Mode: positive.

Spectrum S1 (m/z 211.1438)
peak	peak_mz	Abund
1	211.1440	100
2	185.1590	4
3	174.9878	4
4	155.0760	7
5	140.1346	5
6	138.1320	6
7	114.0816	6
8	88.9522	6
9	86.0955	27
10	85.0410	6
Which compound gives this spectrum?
Ion C11H19N2O2+, likely [M+H]+ of C11H18N2O2; structure open. Elutes at 440 s.

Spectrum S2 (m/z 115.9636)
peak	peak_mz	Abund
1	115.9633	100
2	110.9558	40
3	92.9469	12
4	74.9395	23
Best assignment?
Reads as inorganic or metal-containing ion. Elutes at 449 s.

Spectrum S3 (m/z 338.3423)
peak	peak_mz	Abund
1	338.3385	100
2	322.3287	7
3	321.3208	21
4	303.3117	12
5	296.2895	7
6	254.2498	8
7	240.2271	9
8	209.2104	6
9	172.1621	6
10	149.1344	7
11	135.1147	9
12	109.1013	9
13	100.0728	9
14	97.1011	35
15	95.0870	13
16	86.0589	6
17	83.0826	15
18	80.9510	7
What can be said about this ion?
Probably FA 22:1 amide, C22H43NO, as [M+H]+. Elutes at 465 s.

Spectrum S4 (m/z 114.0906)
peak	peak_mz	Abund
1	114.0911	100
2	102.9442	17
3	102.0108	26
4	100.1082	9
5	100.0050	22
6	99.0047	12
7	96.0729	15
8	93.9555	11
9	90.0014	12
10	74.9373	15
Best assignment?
Best ion formula, uncertain: C6H12NO+. This scan alone may not settle the call. Much of the strong signal is not assigned to this ion. Elutes at 487 s.

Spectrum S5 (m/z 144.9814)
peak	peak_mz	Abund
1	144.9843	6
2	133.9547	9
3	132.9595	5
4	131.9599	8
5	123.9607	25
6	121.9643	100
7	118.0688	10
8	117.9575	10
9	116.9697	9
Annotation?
Reads as inorganic or metal-containing ion. Elutes at 489 s.

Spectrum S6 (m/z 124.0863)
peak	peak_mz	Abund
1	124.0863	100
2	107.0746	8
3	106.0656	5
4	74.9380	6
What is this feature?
Best ion formula, uncertain: C6H10N3+. Elutes at 496 s.

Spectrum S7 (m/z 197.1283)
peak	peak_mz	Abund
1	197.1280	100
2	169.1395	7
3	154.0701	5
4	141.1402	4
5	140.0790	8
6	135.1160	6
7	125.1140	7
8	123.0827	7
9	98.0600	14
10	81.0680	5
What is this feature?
Ion C10H17N2O2+, likely [M+H]+ of C10H16N2O2; structure open. Elutes at 500 s.

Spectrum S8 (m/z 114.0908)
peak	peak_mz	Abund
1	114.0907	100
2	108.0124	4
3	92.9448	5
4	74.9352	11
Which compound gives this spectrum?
Best ion formula, uncertain: C6H12NO+. Elutes at 532 s.

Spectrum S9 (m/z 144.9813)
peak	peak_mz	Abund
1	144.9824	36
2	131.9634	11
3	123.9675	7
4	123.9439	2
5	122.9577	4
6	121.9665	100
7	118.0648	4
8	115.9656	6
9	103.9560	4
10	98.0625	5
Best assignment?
Best ion formula, uncertain: C2H7ClO3P+. This scan alone may not settle the call. Much of the strong signal is not assigned to this ion. Elutes at 534 s.

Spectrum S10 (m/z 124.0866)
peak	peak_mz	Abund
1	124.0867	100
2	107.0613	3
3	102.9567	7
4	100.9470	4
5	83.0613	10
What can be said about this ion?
Ion formula C6H10N3+; adduct and structure open. Elutes at 537 s.

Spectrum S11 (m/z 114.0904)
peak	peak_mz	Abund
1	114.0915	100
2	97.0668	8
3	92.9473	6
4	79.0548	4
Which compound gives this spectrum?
Best ion formula, uncertain: C6H12NO+. Elutes at 557 s.

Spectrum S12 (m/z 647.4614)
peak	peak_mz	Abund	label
1	647.4604	100	C42H64O3P+ precursor
2	644.5494	3
3	631.7740	2
4	441.3013	7
5	349.1526	3
6	347.1784	13
7	291.1166	19	C23H15+
8	235.0527	8
9	189.1618	3	C14H21+
10	177.0398	3
11	171.0133	3
12	163.1118	3
13	161.1293	5
14	159.0132	3
15	147.1895	2
16	147.1162	9	C11H15+
17	132.0950	7
18	118.9989	2
Best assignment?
Ion C42H64O3P+, likely [M+H]+ of C42H63O3P; structure open. Class: Benzene and substituted derivatives. This scan alone may not settle the call. Elutes at 561 s.
Candidates for C42H63O3P [M+H]+, with the chance of each: Irgafos 168, CC(C)(C)c1ccc(OP(Oc2ccc(C(C)(C)C)cc2C(C)(C)C)Oc2ccc(C(C)(C)C)cc2C(C)(C)C)c(C(C)(C)C)c1: 0.30; tris(3,5-ditert-butylphenyl) phosphite, CC(C)(C)c1cc(OP(Oc2cc(C(C)(C)C)cc(C(C)(C)C)c2)Oc2cc(C(C)(C)C)cc(C(C)(C)C)c2)cc(C(C)(C)C)c1: 0.06; other: 0.64

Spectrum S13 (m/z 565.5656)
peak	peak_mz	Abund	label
1	565.5675	98	C36H73N2O2+ precursor
2	547.5554	4	C36H71N2O+ loss of H2O
3	328.3389	14
4	327.3368	58	C20H43N2O+
5	327.2782	3
6	311.3143	27
7	310.3110	96	C20H40NO+
8	310.2554	3
9	309.3289	23
10	300.3106	15
11	299.3059	57	C18H39N2O+
12	284.2859	3
13	283.2837	28
14	282.3257	2
15	282.2804	100	C18H36NO+
16	281.2982	25
17	244.8496	2
18	191.9098	2
Best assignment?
[M+H]+ of C36H72N2O2; probably N-[2-(hexadecanoylamino)ethyl]octadecanamide, CCCCCCCCCCCCCCCCCC(=O)NCCNC(=O)CCCCCCCCCCCCCCC or a near isomer. Elutes at 565 s.
Candidates for C36H72N2O2 [M+H]+, with the chance of each: N-[2-(hexadecanoylamino)ethyl]octadecanamide, CCCCCCCCCCCCCCCCCC(=O)NCCNC(=O)CCCCCCCCCCCCCCC: 0.72; other: 0.28

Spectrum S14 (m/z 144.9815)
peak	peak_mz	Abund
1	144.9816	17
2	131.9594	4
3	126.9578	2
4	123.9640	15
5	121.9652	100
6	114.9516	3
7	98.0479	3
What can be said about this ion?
Reads as inorganic or metal-containing ion. Elutes at 567 s.

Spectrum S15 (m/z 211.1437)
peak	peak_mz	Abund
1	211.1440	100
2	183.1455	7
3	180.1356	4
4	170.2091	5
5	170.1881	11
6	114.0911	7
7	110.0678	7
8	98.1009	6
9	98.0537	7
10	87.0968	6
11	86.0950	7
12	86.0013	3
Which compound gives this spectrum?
Ion C11H19N2O2+, likely [M+H]+ of C11H18N2O2; structure open. Elutes at 568 s.

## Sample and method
Source given for the study: Homo sapiens
Acquired on: maXis
This injection: setting: anaerobic; extract: SPE, 100% methanol elution; medium: reinforced clostridial medium; strain: Bacteroides fragilis CL07T12C05; material: culture supernatant; method: C18 reverse phase, positive ESI, maXis Impact HD
Data set: HMP cultures full set
Keywords: bacteria, cultures, gut
